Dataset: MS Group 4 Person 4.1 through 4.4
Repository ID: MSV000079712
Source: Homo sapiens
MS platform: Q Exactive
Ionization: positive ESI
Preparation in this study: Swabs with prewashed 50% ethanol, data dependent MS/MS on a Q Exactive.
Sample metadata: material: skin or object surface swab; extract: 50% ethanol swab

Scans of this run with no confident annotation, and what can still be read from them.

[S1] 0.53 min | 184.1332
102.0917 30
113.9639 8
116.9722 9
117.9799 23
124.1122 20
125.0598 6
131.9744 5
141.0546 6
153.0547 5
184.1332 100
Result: Ion formula probably C10H18NO2+.

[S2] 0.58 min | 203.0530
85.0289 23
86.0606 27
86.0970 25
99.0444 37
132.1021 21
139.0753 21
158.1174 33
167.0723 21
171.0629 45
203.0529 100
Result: No confident formula. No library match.

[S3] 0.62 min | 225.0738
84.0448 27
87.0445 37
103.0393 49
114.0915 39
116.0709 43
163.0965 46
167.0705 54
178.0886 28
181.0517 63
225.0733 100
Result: Ion formula probably C9H14NaO5+. Another ion of the same compound would help confirm this.

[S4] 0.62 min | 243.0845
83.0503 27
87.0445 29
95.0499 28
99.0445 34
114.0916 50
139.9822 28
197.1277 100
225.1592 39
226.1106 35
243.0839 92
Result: Fragments with one fitting formula: 99.0445 C5H7O2+, 87.0445 C4H7O2+. No confident formula. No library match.

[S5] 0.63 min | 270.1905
87.0446 53 C4H7O2+
89.0610 9
90.0554 14
153.1386 17
175.0964 100 C8H15O4+
176.1001 11
193.1098 13
203.0025 9
228.9827 9
246.9890 12
Result: C11H28NO6+; most likely C11H24O6 as [M+NH4]+. No structure assigned. A better scan would help confirm this. Confidence 0.74.

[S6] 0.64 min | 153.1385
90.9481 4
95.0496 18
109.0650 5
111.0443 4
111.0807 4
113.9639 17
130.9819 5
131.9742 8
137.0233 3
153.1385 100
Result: Ion formula probably C9H17N2+. Another ion of the same compound would help confirm this.

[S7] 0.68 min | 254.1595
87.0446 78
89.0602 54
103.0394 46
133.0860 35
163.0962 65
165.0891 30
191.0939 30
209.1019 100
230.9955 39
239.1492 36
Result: C10H24NO6+; most likely C10H20O6 as [M+NH4]+. No structure assigned.

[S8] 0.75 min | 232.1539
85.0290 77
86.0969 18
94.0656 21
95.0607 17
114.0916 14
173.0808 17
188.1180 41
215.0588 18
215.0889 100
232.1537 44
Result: Ion formula probably C11H22NO4+.

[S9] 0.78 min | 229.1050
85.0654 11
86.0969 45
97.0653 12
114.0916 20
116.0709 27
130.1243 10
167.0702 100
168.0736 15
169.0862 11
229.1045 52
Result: Fragments with one fitting formula: 86.0969 C5H12N+, 85.0654 C5H9O+. Possible markers: 86.0969 (leucine or isoleucine immonium). No confident formula. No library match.

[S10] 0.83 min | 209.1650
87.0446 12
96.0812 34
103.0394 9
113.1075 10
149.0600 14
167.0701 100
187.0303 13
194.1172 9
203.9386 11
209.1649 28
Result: Ion formula probably C12H21N2O+. A better scan would help confirm this. Some main peaks are unassigned, so the spectrum may be mixed.

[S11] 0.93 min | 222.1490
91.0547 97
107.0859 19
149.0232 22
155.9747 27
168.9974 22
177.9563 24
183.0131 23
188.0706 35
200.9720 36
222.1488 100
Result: Ion formula probably C13H20NO2+. Some main peaks are unassigned, so the spectrum may be mixed.

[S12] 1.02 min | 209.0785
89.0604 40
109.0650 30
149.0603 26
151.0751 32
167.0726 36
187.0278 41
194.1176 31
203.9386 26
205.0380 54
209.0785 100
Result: Ion formula probably C9H14NaO4+. A better scan would help confirm this. Some main peaks are unassigned, so the spectrum may be mixed.

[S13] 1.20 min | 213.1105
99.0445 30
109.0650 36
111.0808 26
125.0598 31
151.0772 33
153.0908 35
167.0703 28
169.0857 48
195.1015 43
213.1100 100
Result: Ion formula probably C9H18NaO4+. The call may need more than this one scan.

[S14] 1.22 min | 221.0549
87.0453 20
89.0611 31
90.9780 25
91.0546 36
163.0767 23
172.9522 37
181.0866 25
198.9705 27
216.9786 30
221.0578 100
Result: Ion formula probably C10H14KO3+.

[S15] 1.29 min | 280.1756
86.0605 100 C4H8NO+
87.0445 87 C4H7O2+
88.0401 11 C3H6NO2+
89.0611 23
120.0823 9
149.0238 38
175.0984 8
224.9862 13
263.0935 22
280.1756 70 C12H26NO6+ (precursor)
Result: Ion formula probably C12H26NO6+. Another ion of the same compound would help confirm this. Confidence 0.61.

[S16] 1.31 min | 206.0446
95.0497 3
132.0441 3
147.0418 7
147.0807 3
149.0963 8
178.0498 86 C9H8NO3+
179.0532 11
184.9694 6
188.0701 3
206.0447 100 C10H8NO4+ (precursor)
Result: C10H8NO4+; most likely C10H7NO4 as [M+H]+. No structure assigned. Confidence 0.80.
Possible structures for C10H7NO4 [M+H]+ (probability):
  xanthurenic acid, O=C(O)c1cc(O)c2cccc(O)c2n1 33%
  (8-hydroxy-4-oxo-1H-quinolin-2-yl) formate, O=COc1cc(=O)c2cccc(O)c2[nH]1 4%
  6-hydroxykynurenic acid, O=C(O)c1cc(=O)c2cc(O)ccc2[nH]1 4%
  other 59%

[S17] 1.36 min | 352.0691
143.1177 6
228.9794 13
272.9783 5
273.0060 100 C10H9O7S+
274.0090 14
275.0034 5
Result: Tentatively 3-[2-(2-hydroxyethoxy)ethoxycarbonyl]-5-sulfobenzoic acid, O=C(O)c1cc(C(=O)OCCOCCO)cc(S(=O)(=O)O)c1 or a related isomer (C12H14O9S, [M+NH4]+). Class: Benzene and substituted derivatives. Confidence 0.51.
Possible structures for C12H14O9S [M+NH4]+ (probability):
  3,5-bis(2-hydroxyethoxycarbonyl)benzenesulfonic acid, O=C(OCCO)c1cc(C(=O)OCCO)cc(S(=O)(=O)O)c1 24%
  3-[2-(2-hydroxyethoxy)ethoxycarbonyl]-5-sulfobenzoic acid, O=C(O)c1cc(C(=O)OCCOCCO)cc(S(=O)(=O)O)c1 22%
  other 54%

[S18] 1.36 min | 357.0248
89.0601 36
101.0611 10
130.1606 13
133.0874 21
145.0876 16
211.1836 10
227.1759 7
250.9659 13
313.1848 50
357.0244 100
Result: Ion formula probably C12H14NaO9S+. Another ion of the same compound would help confirm this.

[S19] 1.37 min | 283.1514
89.0602 35 C4H9O2+
133.0860 24
151.0984 2
177.1119 5 C8H17O4+
195.1254 2
225.1130 3
239.1487 33
240.1556 2
265.1518 3
283.1508 100 C13H24NaO5+ (precursor)
Result: C13H24NaO5+; most likely C13H24O5 as [M+Na]+. No structure assigned. A better scan would help confirm this. Confidence 0.74.

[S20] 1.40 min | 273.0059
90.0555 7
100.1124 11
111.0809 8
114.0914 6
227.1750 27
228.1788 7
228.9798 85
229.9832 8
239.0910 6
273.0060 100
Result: No confident formula. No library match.

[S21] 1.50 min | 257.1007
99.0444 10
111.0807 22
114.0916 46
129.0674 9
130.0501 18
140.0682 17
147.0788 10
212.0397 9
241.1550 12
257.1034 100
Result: Fragments with one fitting formula: 114.0916 C6H12NO+, 111.0807 C7H11O+, 99.0444 C5H7O2+. Tentative formulas, best first: C11H14N4NaO2+ (score 0.10, explains 59%). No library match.

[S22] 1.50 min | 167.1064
79.0548 31 C6H7+
81.0705 38 C6H9+
84.9602 56
95.0860 58 C7H11+
107.0859 55 C8H11+
109.0651 100 C7H9O+
121.1014 41 C9H13+
123.0806 97 C8H11O+
141.0546 48
167.1065 45 C10H15O2+ (precursor)
Result: C10H15O2+; most likely C10H14O2 as [M+H]+. No structure assigned. A better scan would help confirm this. Confidence 0.80.

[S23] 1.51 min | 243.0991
83.0861 41 C6H11+
98.9846 100 H4O4P+
101.0965 63 C6H13O+
102.0998 5
124.9999 26 C2H6O4P+
143.0104 74 C2H8O5P+
169.0259 4
187.0365 7 C4H12O6P+
199.0731 15 C6H16O5P+
243.0992 65 C8H20O6P+ (precursor)
Result: [M+H]+ of C8H19O6P; best candidate, uncertain: 2-butoxyethyl 2-hydroxyethyl hydrogen phosphate, CCCCOCCOP(=O)(O)OCCO. Class: Organic phosphoric acids and derivatives. Confidence 0.63.
Possible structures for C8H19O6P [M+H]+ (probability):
  2-butoxyethyl 2-hydroxyethyl hydrogen phosphate, CCCCOCCOP(=O)(O)OCCO 63%
  other 37%

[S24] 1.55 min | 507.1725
146.9817 22
164.9924 4 C2H7NaO5P+
265.0418 3
265.0809 100 C8H19NaO6P+
266.0844 11
282.9559 3
Result: Ion formula probably C16H38NaO12P2+. Confidence 0.65.

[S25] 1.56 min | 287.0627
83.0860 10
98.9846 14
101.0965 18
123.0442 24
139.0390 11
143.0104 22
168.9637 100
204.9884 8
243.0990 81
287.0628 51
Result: Reads as metal adduct ion. Confidence 0.50.

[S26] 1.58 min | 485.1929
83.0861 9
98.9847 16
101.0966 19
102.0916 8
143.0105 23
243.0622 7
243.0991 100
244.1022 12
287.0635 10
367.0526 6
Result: The ion at 243.0991 would be the monomer if this is a proton-bound dimer. Fragments with one fitting formula: 102.0916 C5H12NO+, 101.0966 C6H13O+, 83.0861 C6H11+. No confident formula. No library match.

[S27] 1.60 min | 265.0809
135.0804 6
146.9817 63 C2H5NaO4P+
164.9923 13 C2H7NaO5P+
175.0753 7
198.9677 8
203.0442 6 C6H13NaO4P+
203.1065 5
216.9784 5
247.1325 5
265.0809 100 C8H19NaO6P+ (precursor)
Result: Tentatively 2-butoxyethyl 2-hydroxyethyl hydrogen phosphate, CCCCOCCOP(=O)(O)OCCO or a related isomer (C8H19O6P, [M+Na]+). Confidence 0.50.
Possible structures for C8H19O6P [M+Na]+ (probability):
  2-butoxyethyl 2-hydroxyethyl hydrogen phosphate, CCCCOCCOP(=O)(O)OCCO 42%
  other 58%

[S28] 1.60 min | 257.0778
83.0861 56 C6H11+
98.9846 36 H4O4P+
101.0965 88 C6H13O+
114.0916 21
138.9790 38 C2H4O5P+
156.9896 58 C2H6O6P+
181.0520 21
183.0992 100
188.9247 20
257.0780 25 C8H18O7P+ (precursor)
Result: Ion formula probably C8H18O7P+. Another ion of the same compound would help confirm this. Confidence 0.65.

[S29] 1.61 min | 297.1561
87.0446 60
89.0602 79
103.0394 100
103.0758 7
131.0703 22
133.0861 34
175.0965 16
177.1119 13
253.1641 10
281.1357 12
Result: Reads as magnesium adduct ion (MgC17H23NO2+). Confidence 0.78.

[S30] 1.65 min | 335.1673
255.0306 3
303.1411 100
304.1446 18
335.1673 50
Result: Precursor loses CH4O to 303.1411. Tentative formulas, best first: C19H27O3S+ (score 0.12, explains 44%). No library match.
